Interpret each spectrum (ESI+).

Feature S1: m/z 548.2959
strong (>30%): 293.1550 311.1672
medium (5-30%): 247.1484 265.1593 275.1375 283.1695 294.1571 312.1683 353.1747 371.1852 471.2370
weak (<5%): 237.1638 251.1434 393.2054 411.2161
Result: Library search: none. Candidate ion formulas, none certain: C26H47NO9P+ (100% of fragment height). Elutes at 156 s.

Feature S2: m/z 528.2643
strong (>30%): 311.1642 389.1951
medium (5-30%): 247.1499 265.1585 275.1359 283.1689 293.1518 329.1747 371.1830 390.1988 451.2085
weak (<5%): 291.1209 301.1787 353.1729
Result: Ion C29H38NO8+, likely [M+NH4]+ of C29H34O8; structure open. A better scan would help confirm this. Estimated probability 0.93. Elutes at 166 s.
Peak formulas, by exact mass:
  451.2085 C27H31O6+ loss of C2H7NO2
  389.1951 C22H29O6+
  371.1830 C22H27O5+
  353.1729 C22H25O4+
  329.1747 C20H25O4+
  311.1642 C20H23O3+
  301.1787 C19H25O3+
  293.1518 C20H21O2+
  291.1209 C16H19O5+
  283.1689 C19H23O2+
  265.1585 C19H21O+
  247.1499 C19H19+

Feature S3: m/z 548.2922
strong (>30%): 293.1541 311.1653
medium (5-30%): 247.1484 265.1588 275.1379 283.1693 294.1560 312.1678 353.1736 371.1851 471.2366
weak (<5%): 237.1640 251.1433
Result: Tentative composition C29H42NO9+. A better scan would help confirm this. Estimated probability 0.67. Elutes at 153 s.
Peak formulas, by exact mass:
  471.2366 C27H35O7+ loss of C2H7NO2
  371.1851 C22H27O5+
  353.1736 C22H25O4+
  311.1653 C20H23O3+
  293.1541 C20H21O2+
  283.1693 C19H23O2+
  265.1588 C19H21O+
  251.1433 C18H19O+
  247.1484 C19H19+
  237.1640 C18H21+

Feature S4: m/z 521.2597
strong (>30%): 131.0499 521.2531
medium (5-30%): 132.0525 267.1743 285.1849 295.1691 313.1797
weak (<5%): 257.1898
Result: Tentative composition C31H37O7+. A better scan would help confirm this. Estimated probability 0.55. Elutes at 151 s.
Peak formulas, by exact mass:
  521.2531 C31H37O7+ precursor
  285.1849 C19H25O2+
  267.1743 C19H23O+
  257.1898 C18H25O+
  131.0499 C9H7O+

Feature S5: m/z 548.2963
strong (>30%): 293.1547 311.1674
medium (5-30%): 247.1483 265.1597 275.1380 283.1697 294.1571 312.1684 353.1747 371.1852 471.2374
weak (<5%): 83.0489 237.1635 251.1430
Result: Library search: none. Candidate ion formulas, none certain: C26H47NO9P+ (100% of fragment height). Elutes at 167 s.

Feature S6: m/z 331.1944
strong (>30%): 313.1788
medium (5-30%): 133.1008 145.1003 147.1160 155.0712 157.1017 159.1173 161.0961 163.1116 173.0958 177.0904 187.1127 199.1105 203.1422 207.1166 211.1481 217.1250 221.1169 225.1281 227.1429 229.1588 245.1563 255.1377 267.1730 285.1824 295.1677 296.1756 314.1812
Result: Ion C20H27O4+, likely [M+H]+ of C20H26O4; structure open. Estimated probability 0.71. Elutes at 144 s.
Peak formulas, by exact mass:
  285.1824 C19H25O2+ loss of CH2O2
  267.1730 C19H23O+ loss of CH2O2 + H2O
  255.1377 C17H19O2+ loss of C3H8O2
  229.1588 C16H21O+
  227.1429 C16H19O+
  225.1281 C16H17O+
  221.1169 C13H17O3+
  211.1481 C16H19+
  203.1422 C14H19O+
  199.1105 C14H15O+
  187.1127 C13H15O+
  177.0904 C11H13O2+
  173.0958 C12H13O+
  163.1116 C11H15O+
  161.0961 C11H13O+
  159.1173 C12H15+
  157.1017 C12H13+
  155.0712 C8H11O3+
  147.1160 C11H15+
  145.1003 C11H13+
  133.1008 C10H13+

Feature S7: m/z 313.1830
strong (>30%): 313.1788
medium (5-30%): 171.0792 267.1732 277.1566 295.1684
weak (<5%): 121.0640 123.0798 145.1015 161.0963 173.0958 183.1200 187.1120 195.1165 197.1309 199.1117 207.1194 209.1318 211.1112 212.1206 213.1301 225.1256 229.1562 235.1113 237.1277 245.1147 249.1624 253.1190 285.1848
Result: Tentative composition C20H25O3+. A better scan would help confirm this. Estimated probability 0.70. Elutes at 148 s.
Peak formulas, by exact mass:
  285.1848 C19H25O2+ loss of CO
  277.1566 C20H21O+ loss of 2 H2O
  267.1732 C19H23O+ loss of CH2O2
  253.1190 C17H17O2+ loss of C3H8O
  249.1624 C19H21+ loss of CH2O2 + H2O
  245.1147 C15H17O3+ loss of C5H8
  237.1277 C17H17O+ loss of C3H8O2
  235.1113 C17H15O+ loss of C3H10O2
  229.1562 C16H21O+ loss of C4H4O2
  225.1256 C16H17O+ loss of C4H8O2
  211.1112 C15H15O+
  209.1318 C16H17+
  199.1117 C14H15O+
  197.1309 C15H17+
  195.1165 C15H15+
  187.1120 C13H15O+
  173.0958 C12H13O+
  171.0792 C12H11O+
  161.0963 C11H13O+
  145.1015 C11H13+
  123.0798 C8H11O+
  121.0640 C8H9O+

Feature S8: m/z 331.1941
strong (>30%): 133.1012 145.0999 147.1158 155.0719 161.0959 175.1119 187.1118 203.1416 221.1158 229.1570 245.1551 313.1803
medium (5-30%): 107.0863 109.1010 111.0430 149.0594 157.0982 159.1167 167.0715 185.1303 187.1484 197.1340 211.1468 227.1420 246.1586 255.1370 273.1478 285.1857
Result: Tentative composition C20H27O4+. Estimated probability 0.80. Elutes at 166 s.
Peak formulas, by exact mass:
  285.1857 C19H25O2+ loss of CH2O2
  273.1478 C17H21O3+ loss of C3H6O
  255.1370 C17H19O2+ loss of C3H8O2
  245.1551 C16H21O2+ loss of C4H6O2
  229.1570 C16H21O+
  227.1420 C16H19O+
  221.1158 C13H17O3+
  211.1468 C16H19+
  203.1416 C14H19O+
  197.1340 C15H17+
  187.1484 C14H19+
  187.1118 C13H15O+
  185.1303 C14H17+
  175.1119 C12H15O+
  167.0715 C9H11O3+
  161.0959 C11H13O+
  159.1167 C12H15+
  149.0594 C9H9O2+
  147.1158 C11H15+
  145.0999 C11H13+
  133.1012 C10H13+
  111.0430 C6H7O2+
  109.1010 C8H13+
  107.0863 C8H11+

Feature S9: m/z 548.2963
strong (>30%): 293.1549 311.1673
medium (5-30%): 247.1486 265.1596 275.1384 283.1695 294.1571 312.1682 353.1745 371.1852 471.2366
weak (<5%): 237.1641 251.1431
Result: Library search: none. Candidate ion formulas, none certain: C26H47NO9P+ (100% of fragment height). Elutes at 168 s.

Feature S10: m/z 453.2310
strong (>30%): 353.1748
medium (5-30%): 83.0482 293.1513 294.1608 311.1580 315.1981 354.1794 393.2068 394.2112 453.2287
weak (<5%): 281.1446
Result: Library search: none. Candidate ion formulas, none certain: C25H33N4O2S+ (97% of fragment height). Losses from the precursor: C2H4O2 to 393.2068. Elutes at 162 s.

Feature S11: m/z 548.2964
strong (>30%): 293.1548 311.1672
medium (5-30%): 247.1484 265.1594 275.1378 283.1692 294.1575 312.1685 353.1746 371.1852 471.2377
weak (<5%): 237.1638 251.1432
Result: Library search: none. Candidate ion formulas, none certain: C26H47NO9P+ (100% of fragment height). Elutes at 166 s.

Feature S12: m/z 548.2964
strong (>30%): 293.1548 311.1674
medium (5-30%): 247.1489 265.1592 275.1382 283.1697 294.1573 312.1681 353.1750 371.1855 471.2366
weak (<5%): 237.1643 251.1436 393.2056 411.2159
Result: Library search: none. Candidate ion formulas, none certain: C26H47NO9P+ (100% of fragment height). Elutes at 169 s.

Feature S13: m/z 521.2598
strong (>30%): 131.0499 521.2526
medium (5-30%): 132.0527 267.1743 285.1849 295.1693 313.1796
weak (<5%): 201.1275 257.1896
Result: Tentative composition C31H37O7+. A better scan would help confirm this. Estimated probability 0.69. Elutes at 147 s.
Peak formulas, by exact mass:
  521.2526 C31H37O7+ precursor
  285.1849 C19H25O2+
  267.1743 C19H23O+
  257.1896 C18H25O+
  201.1275 C14H17O+
  131.0499 C9H7O+

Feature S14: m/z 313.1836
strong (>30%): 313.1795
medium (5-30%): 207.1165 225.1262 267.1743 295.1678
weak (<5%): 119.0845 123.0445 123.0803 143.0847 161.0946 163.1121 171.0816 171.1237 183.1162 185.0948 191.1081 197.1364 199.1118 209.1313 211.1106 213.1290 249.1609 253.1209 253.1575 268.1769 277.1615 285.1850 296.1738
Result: Tentative composition C20H25O3+. Estimated probability 0.74. Elutes at 150 s.
Peak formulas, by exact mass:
  285.1850 C19H25O2+ loss of CO
  267.1743 C19H23O+ loss of CH2O2
  253.1575 C18H21O+ loss of C2H4O2
  253.1209 C17H17O2+ loss of C3H8O
  249.1609 C19H21+ loss of CH2O2 + H2O
  225.1262 C16H17O+ loss of C4H8O2
  213.1290 C15H17O+
  211.1106 C15H15O+
  209.1313 C16H17+
  207.1165 C16H15+
  199.1118 C14H15O+
  191.1081 C12H15O2+
  185.0948 C13H13O+
  183.1162 C14H15+
  171.0816 C12H11O+
  163.1121 C11H15O+
  161.0946 C11H13O+
  143.0847 C11H11+
  123.0803 C8H11O+
  123.0445 C7H7O2+
  119.0845 C9H11+

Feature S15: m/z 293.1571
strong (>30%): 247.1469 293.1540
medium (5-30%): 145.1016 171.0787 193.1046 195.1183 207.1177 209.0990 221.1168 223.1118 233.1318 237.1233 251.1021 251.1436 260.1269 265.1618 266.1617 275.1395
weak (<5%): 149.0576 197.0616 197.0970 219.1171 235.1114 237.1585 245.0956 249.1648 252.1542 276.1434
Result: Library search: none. No formula scored well. Losses from the precursor: CO to 265.1618, CO2 to 249.1648. Elutes at 161 s.

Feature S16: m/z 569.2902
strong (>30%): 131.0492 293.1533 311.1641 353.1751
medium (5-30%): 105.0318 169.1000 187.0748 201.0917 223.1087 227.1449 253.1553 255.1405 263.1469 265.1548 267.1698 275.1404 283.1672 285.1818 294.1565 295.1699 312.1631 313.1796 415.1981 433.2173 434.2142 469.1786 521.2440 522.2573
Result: Tentative composition C31H41N2O8+. This ion alone may not settle the call. Estimated probability 0.82. Elutes at 151 s.
Peak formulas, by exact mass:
  433.2173 C24H33O7+
  353.1751 C22H25O4+
  312.1631 C12H26NO8+
  311.1641 C20H23O3+
  293.1533 C20H21O2+
  267.1698 C14H23N2O3+
  265.1548 C14H21N2O3+
  263.1469 C12H23O6+
  255.1405 C10H23O7+
  227.1449 C16H19O+
  201.0917 C13H13O2+
  187.0748 C12H11O2+
  169.1000 C13H13+
  131.0492 C9H7O+
  105.0318 C7H5O+

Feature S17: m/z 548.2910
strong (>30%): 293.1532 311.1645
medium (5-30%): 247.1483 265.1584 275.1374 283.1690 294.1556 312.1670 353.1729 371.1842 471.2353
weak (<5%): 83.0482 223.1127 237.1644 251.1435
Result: Tentative composition C29H42NO9+. A better scan would help confirm this. Estimated probability 0.75. Elutes at 152 s.
Peak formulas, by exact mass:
  471.2353 C27H35O7+ loss of C2H7NO2
  371.1842 C22H27O5+
  353.1729 C22H25O4+
  311.1645 C20H23O3+
  293.1532 C20H21O2+
  283.1690 C19H23O2+
  265.1584 C19H21O+
  251.1435 C18H19O+
  247.1483 C19H19+
  237.1644 C18H21+
  223.1127 C16H15O+
  83.0482 C5H7O+

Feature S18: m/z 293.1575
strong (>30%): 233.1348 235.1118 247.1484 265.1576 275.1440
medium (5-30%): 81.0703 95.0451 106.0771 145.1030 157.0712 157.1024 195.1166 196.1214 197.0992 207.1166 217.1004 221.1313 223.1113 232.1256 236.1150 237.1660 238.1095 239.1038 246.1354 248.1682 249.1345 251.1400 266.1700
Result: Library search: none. No formula scored well. Losses from the precursor: C2H4O2 to 233.1348. Low-mass fragments fit 81.0703 C6H9+. Elutes at 160 s.

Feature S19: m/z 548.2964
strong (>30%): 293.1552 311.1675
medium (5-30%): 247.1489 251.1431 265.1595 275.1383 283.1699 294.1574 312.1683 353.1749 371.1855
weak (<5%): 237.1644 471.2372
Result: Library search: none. Candidate ion formulas, none certain: C26H47NO9P+ (100% of fragment height). Elutes at 165 s.

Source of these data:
Source: Euphorbia abdelkuri
Acquired on: Maxis II q-TOF
Preparation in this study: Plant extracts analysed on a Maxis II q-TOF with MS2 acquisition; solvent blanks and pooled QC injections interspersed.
Project: Various plant parts
